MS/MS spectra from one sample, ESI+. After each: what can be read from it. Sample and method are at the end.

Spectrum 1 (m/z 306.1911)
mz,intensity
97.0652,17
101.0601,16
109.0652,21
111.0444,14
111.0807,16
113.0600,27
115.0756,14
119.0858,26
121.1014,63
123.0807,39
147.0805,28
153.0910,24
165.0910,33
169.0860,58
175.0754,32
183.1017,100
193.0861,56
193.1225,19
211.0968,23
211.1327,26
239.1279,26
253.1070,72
Tentative composition C14H28NO6+. This spectrum alone may not be enough to confirm it. Estimated probability 0.72. Retention time: 4.4 min.
Peak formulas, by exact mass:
  239.1279 = C13H19O4+
  211.1327 = C12H19O3+
  211.0968 = C11H15O4+
  193.1225 = C12H17O2+
  193.0861 = C11H13O3+
  175.0754 = C11H11O2+
  165.0910 = C10H13O2+
  153.0910 = C9H13O2+
  147.0805 = C10H11O+
  119.0858 = C9H11+
  115.0756 = C6H11O2+
  113.0600 = C6H9O2+
  111.0807 = C7H11O+
  111.0444 = C6H7O2+
  109.0652 = C7H9O+
  101.0601 = C5H9O2+
  97.0652 = C6H9O+

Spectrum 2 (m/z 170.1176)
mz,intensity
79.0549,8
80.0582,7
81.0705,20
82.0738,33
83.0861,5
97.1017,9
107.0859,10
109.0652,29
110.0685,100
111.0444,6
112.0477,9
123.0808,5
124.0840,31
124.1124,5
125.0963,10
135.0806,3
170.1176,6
The ion is C9H16NO2+. Much of the strong signal is not assigned to this ion. Retention time: 4.1 min.

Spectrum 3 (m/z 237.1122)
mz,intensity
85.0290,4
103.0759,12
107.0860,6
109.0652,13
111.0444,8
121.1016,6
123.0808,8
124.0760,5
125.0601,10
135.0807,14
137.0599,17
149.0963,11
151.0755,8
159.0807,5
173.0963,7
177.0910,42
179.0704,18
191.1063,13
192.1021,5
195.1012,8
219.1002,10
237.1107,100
Losses from the precursor: C2H2O to 195.1012, CH2O2 to 191.1063, C2H4O2 to 177.0910, CH2O2 + H2O to 173.0963. Fragments with one fitting formula: 173.0963 C12H13O+, 159.0807 C11H11O+, 149.0963 C10H13O+, 135.0807 C9H11O+, 125.0601 C7H9O2+, 111.0444 C6H7O2+, 109.0652 C7H9O+, 107.0860 C8H11+, 103.0759 C5H11O2+, 85.0290 C4H5O2+. Retention time: 3.9 min.

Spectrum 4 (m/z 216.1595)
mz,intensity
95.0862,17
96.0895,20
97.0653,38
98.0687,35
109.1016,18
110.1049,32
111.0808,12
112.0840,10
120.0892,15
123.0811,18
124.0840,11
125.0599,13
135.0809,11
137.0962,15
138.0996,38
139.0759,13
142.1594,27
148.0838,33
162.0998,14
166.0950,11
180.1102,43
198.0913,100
Tentative composition C11H22NO3+. Retention time: 4.2 min.

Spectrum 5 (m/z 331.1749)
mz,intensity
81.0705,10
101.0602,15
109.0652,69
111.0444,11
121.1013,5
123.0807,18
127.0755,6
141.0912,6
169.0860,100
Tentative composition C16H27O7+. Estimated probability 0.53. Retention time: 4.2 min.
Peak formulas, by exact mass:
  169.0860 = C9H13O3+
  141.0912 = C8H13O2+
  127.0755 = C7H11O2+
  111.0444 = C6H7O2+
  109.0652 = C7H9O+
  101.0602 = C5H9O2+
  81.0705 = C6H9+

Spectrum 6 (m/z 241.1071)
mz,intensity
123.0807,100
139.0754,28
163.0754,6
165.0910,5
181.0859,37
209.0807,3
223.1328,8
Ion C12H17O5+, likely [M+H]+ of C12H16O5; structure open. Estimated probability 0.78. Retention time: 4.6 min.
Peak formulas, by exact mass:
  181.0859 = C10H13O3+
  165.0910 = C10H13O2+
  163.0754 = C10H11O2+
  139.0754 = C8H11O2+

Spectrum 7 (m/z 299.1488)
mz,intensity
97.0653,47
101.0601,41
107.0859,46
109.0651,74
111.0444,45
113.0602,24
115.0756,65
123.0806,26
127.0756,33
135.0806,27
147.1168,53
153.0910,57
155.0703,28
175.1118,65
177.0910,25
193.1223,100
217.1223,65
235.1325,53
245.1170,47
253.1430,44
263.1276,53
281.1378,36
Ion C15H23O6+, likely [M+H]+ of C15H22O6; structure open. Estimated probability 0.85. Retention time: 4.6 min.
Peak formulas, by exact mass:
  217.1223 = C14H17O2+
  193.1223 = C12H17O2+
  177.0910 = C11H13O2+
  175.1118 = C12H15O+
  155.0703 = C8H11O3+
  153.0910 = C9H13O2+
  147.1168 = C11H15+
  135.0806 = C9H11O+
  127.0756 = C7H11O2+
  115.0756 = C6H11O2+
  113.0602 = C6H9O2+
  111.0444 = C6H7O2+
  109.0651 = C7H9O+
  107.0859 = C8H11+
  101.0601 = C5H9O2+
  97.0653 = C6H9O+

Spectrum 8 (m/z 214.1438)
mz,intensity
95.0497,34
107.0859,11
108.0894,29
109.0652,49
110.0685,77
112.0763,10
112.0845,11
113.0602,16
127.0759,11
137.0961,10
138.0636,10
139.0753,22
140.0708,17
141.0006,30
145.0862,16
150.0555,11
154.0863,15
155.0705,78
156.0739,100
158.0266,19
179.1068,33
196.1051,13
The ion is C11H20NO3+. Estimated probability 0.96. Retention time: 4.1 min.
Peak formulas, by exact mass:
  179.1068 = C11H15O2+
  155.0705 = C8H11O3+
  154.0863 = C8H12NO2+
  145.0862 = C7H13O3+
  140.0708 = C7H10NO2+
  139.0753 = C8H11O2+
  127.0759 = C7H11O2+
  113.0602 = C6H9O2+
  112.0763 = C6H10NO+
  109.0652 = C7H9O+
  107.0859 = C8H11+
  95.0497 = C6H7O+

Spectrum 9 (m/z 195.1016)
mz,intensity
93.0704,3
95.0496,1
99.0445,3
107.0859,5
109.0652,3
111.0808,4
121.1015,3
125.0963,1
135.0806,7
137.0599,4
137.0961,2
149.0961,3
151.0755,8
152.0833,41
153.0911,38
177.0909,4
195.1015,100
Ion C11H15O3+, likely [M+H]+ of C11H14O3; structure open. Estimated probability 0.87. Retention time: 4.8 min.
Peak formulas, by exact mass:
  195.1015 = C11H15O3+ precursor
  177.0909 = C11H13O2+
  153.0911 = C9H13O2+
  152.0833 = C9H12O2+•
  151.0755 = C9H11O2+
  149.0961 = C10H13O+
  137.0599 = C8H9O2+
  135.0806 = C9H11O+
  111.0808 = C7H11O+
  109.0652 = C7H9O+
  107.0859 = C8H11+
  99.0445 = C5H7O2+
  93.0704 = C7H9+

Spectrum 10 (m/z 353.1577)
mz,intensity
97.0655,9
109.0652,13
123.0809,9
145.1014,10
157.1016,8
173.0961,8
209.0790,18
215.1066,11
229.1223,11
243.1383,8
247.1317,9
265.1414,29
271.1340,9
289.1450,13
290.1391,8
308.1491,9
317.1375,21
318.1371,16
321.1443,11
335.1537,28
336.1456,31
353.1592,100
Losses from the precursor: 2 H2O to 317.1375, C6H12O6 to 173.0961. Fragments with one fitting formula: 157.1016 C12H13+, 145.1014 C11H13+, 109.0652 C7H9O+, 97.0655 C6H9O+. Retention time: 4.4 min.

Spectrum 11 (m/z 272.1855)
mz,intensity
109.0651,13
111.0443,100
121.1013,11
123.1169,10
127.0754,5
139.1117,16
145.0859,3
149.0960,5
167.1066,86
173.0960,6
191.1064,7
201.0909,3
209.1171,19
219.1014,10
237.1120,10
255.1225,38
Ion C14H26NO4+, likely [M+NH4]+ of C14H22O4; structure open. Estimated probability 0.77. Retention time: 4.8 min.
Peak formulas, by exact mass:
  209.1171 = C12H17O3+
  191.1064 = C12H15O2+
  173.0960 = C12H13O+
  167.1066 = C10H15O2+
  149.0960 = C10H13O+
  139.1117 = C9H15O+
  127.0754 = C7H11O2+
  123.1169 = C9H15+
  111.0443 = C6H7O2+
  109.0651 = C7H9O+

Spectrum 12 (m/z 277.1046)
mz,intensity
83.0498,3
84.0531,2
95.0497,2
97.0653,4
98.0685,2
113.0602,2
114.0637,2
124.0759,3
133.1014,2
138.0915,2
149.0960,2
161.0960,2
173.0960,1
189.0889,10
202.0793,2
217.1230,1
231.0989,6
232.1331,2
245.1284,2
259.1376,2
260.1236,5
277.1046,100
Tentative composition C13H18NaO5+. Retention time: 4.7 min.

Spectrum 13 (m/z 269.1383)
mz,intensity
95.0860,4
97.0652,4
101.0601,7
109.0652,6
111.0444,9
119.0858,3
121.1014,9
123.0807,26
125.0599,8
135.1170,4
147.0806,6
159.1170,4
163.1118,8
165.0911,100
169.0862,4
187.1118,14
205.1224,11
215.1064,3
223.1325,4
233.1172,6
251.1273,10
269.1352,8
The ion is C14H21O5+. A better scan would help confirm this. Estimated probability 0.93. Retention time: 4.7 min.
Peak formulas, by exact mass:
  233.1172 = C14H17O3+
  205.1224 = C13H17O2+
  187.1118 = C13H15O+
  169.0862 = C9H13O3+
  165.0911 = C10H13O2+
  163.1118 = C11H15O+
  147.0806 = C10H11O+
  135.1170 = C10H15+
  125.0599 = C7H9O2+
  111.0444 = C6H7O2+
  109.0652 = C7H9O+
  101.0601 = C5H9O2+
  97.0652 = C6H9O+

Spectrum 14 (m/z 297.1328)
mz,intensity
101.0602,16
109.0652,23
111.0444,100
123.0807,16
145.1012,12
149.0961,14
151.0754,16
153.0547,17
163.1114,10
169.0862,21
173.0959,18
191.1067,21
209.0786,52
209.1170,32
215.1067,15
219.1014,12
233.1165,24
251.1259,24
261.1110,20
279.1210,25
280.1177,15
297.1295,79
Losses from the precursor: CH2O2 + H2O to 233.1165, C6H10O4 to 151.0754. Fragments with one fitting formula: 111.0444 C6H7O2+, 109.0652 C7H9O+, 101.0602 C5H9O2+. Retention time: 4.3 min.

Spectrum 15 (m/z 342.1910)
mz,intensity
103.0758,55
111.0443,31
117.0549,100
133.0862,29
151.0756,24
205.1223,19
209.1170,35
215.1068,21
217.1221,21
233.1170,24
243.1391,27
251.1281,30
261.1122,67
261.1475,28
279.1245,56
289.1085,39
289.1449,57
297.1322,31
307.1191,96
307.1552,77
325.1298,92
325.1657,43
Reads as calcium adduct ion (CaC11H32N3O6+). Estimated probability 0.64. Retention time: 4.6 min.

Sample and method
Source given for the study: environmental samples
MS platform: Q Exactive
Extract: solid-phase extraction, PPL cartridge
Setting: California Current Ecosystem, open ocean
Material: seawater dissolved organic matter
Dataset: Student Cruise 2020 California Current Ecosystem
